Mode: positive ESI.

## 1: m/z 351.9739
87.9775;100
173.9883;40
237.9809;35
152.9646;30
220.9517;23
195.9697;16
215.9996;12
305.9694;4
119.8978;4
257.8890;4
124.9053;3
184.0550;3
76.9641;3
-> Likely inorganic or metal-containing ion. Estimated probability 0.80. RT 733 s.

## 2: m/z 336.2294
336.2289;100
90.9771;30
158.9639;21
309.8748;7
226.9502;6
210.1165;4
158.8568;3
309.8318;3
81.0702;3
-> The ion is C21H31NNaO+. Another ion of the same compound would help confirm this. RT 504 s.

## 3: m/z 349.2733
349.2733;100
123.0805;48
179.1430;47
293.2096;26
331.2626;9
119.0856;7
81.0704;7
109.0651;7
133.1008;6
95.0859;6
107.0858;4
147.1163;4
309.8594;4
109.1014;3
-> Ion C22H37O3+, likely [M+H]+ of C22H36O3; structure open. Estimated probability 0.80. RT 427 s.
Assigned peaks: 349.2733 = C22H37O3+ precursor; 331.2626 = C22H35O2+ loss of H2O; 179.1430 = C12H19O+ loss of C10H18O2; 147.1163 = C11H15+; 133.1008 = C10H13+; 123.0805 = C8H11O+; 119.0856 = C9H11+; 109.1014 = C8H13+; 109.0651 = C7H9O+; 107.0858 = C8H11+; 95.0859 = C7H11+; 81.0704 = C6H9+
Chance of each structure for C22H36O3 [M+H]+: 0.31 12,15-Epoxy-13,14-dimethyleicosa-10,12,14-trienoic acid, CCCCCc1oc(C=CCCCCCCCCC(=O)O)c(C)c1C; 0.69 not listed

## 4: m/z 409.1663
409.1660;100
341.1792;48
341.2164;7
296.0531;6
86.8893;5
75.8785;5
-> Formula candidates: C24H26ClN2O2+, score 0.09. RT 468 s.

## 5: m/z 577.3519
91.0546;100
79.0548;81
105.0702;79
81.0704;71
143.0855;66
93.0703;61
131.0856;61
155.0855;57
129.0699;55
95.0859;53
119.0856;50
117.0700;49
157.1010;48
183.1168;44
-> Formula candidates: C36H49O6+, score 0.85. If C36H49O6+: assigned ions: 183.1168 C14H15+, 157.1010 C12H13+, 155.0855 C12H11+, 143.0855 C11H11+, 131.0856 C10H11+, 129.0699 C10H9+, 119.0856 C9H11+, 117.0700 C9H9+, 105.0702 C8H9+, 95.0859 C7H11+, 93.0703 C7H9+, 91.0546 C7H7+, 81.0704 C6H9+, 79.0548 C6H7+. RT 408 s.

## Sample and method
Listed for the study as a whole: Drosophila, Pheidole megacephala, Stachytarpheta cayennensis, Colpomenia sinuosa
Instrument: Q Exactive
Method: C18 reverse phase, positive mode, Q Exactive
Material: insect
Extract: methanol-water (4:1)
Latitude and longitude as deposited: 21.64 N, 158.07 W
Title: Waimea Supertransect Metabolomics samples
